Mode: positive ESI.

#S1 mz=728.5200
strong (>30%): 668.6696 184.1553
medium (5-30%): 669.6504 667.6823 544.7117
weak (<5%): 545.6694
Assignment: Ion formula probably C40H75NO8P+. This scan alone may not settle the call. Some main peaks are unassigned, so the spectrum may be mixed. Observed at 48.9 min.

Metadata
Sample origin: Homo sapiens
Mass spectrometer: LTQ Orbitrap Velos
Method: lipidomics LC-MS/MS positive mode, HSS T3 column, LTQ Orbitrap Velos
Material: primary human airway epithelial cells
Time: 36 h
Treatment: icMERS-CoV infection
Study: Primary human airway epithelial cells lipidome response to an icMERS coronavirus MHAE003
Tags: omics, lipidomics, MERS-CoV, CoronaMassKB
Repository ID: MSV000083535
